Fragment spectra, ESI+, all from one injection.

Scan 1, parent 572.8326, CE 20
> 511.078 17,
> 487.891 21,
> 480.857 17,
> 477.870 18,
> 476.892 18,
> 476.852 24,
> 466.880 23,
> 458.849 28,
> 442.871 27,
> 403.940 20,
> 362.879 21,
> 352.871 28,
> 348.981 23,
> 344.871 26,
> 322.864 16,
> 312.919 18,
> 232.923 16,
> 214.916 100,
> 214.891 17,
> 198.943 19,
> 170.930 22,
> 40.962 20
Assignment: Reads as inorganic or metal-containing ion. Estimated probability 0.65. It comes off at 46 s.

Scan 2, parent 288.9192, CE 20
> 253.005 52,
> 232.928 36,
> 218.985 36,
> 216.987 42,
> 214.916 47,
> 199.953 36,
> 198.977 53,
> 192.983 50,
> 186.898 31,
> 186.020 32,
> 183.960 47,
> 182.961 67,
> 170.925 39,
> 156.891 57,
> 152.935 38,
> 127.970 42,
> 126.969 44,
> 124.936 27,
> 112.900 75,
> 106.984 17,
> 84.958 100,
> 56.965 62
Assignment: Reads as inorganic or metal-containing ion. Estimated probability 0.65. It comes off at 46 s.

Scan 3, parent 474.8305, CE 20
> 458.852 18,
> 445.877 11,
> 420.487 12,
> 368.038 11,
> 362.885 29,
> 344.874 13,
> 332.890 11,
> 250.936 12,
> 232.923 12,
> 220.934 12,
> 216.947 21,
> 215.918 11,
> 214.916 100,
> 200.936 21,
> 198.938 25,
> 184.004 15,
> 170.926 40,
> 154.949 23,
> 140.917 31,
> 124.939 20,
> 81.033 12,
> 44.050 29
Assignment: Reads as inorganic or metal-containing ion. Estimated probability 0.65. It comes off at 46 s.

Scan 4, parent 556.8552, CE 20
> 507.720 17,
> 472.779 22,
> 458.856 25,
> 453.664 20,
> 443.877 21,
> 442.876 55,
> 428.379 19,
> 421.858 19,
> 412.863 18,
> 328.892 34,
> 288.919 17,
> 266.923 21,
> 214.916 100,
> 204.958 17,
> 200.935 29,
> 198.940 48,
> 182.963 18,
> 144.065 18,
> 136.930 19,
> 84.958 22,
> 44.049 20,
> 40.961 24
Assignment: Reads as inorganic or metal-containing ion. Estimated probability 0.65. It comes off at 46 s.

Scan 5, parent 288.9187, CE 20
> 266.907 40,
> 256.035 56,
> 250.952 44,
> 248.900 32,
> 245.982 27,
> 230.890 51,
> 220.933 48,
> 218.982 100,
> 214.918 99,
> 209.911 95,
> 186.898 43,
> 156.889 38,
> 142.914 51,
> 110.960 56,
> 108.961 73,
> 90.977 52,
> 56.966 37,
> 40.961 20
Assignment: Reads as inorganic or metal-containing ion. Estimated probability 0.65. It comes off at 47 s.

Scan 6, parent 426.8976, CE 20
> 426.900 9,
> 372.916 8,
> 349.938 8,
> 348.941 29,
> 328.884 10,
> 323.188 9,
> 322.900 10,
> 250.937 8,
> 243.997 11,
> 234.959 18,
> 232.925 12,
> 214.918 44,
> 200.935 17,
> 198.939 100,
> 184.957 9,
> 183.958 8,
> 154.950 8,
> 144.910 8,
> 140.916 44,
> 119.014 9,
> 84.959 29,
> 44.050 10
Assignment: Reads as inorganic or metal-containing ion. Estimated probability 0.65. It comes off at 45 s.

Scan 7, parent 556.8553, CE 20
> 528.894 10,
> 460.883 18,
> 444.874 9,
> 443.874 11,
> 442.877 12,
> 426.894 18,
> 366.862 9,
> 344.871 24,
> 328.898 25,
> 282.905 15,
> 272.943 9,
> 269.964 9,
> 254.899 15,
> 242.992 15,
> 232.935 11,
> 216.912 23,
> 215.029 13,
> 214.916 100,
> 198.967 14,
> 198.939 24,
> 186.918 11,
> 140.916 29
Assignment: Reads as inorganic or metal-containing ion. Estimated probability 0.65. It comes off at 46 s.

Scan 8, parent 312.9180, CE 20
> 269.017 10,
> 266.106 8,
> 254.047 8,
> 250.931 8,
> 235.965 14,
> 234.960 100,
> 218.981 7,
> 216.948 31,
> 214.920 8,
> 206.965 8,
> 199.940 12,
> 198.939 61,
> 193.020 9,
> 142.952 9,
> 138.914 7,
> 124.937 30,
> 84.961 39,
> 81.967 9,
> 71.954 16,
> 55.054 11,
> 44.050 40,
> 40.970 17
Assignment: Reads as inorganic or metal-containing ion. Estimated probability 0.65. It comes off at 45 s.

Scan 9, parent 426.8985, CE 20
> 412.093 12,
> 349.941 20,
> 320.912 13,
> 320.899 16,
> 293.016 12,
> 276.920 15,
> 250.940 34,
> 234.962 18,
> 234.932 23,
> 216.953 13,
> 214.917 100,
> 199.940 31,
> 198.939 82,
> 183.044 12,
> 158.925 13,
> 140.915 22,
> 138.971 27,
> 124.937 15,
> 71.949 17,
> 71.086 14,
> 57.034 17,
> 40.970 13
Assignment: Reads as inorganic or metal-containing ion. Estimated probability 0.65. It comes off at 46 s.

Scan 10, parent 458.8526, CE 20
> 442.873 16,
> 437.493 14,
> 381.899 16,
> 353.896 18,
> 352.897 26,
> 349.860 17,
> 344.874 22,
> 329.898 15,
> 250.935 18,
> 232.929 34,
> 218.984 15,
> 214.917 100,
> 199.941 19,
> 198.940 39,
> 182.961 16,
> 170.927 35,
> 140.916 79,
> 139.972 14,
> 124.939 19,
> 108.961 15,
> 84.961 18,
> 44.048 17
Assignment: Reads as inorganic or metal-containing ion. Estimated probability 0.65. It comes off at 44 s.

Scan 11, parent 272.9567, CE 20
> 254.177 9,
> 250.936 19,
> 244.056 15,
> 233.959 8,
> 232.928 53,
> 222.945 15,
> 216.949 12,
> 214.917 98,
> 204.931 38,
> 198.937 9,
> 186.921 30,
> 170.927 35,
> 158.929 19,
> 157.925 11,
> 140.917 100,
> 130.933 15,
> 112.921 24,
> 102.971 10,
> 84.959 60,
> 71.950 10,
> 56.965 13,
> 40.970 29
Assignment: Reads as inorganic or metal-containing ion. Estimated probability 0.80. It comes off at 45 s.

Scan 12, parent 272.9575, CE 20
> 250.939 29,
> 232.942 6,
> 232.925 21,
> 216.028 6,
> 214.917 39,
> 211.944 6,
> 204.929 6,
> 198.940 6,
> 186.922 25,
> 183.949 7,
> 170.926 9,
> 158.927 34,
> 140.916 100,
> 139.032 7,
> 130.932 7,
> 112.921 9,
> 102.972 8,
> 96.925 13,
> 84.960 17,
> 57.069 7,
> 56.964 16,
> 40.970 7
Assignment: Reads as inorganic or metal-containing ion. Estimated probability 0.80. It comes off at 45 s.

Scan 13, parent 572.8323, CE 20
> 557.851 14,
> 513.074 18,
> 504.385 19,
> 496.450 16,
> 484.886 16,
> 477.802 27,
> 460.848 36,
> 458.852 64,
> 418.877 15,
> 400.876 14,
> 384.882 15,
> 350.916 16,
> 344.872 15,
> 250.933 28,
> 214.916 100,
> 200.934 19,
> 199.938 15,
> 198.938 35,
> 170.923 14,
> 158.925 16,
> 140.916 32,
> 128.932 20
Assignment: Reads as inorganic or metal-containing ion. Estimated probability 0.65. It comes off at 46 s.

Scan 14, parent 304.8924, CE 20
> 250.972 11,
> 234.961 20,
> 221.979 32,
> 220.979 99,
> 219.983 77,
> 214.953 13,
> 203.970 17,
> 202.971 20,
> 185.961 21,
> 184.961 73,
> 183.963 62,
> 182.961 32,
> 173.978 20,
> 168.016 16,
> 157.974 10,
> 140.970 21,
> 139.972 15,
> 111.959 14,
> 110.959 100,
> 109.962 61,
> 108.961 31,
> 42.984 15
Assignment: Reads as inorganic or metal-containing ion. Estimated probability 0.80. It comes off at 47 s.

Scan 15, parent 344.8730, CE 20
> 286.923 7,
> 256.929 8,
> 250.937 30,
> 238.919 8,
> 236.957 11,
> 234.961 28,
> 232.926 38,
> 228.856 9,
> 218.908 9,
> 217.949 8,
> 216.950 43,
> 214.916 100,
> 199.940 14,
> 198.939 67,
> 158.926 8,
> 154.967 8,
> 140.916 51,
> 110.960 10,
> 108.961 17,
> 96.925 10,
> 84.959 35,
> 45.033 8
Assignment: Reads as inorganic or metal-containing ion. Estimated probability 0.65. It comes off at 45 s.

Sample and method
Species: Homo sapiens
Mass spectrometer: Bruker TIMS tof MS
Extract: FASP residue (concentrate)
Material: urine
Run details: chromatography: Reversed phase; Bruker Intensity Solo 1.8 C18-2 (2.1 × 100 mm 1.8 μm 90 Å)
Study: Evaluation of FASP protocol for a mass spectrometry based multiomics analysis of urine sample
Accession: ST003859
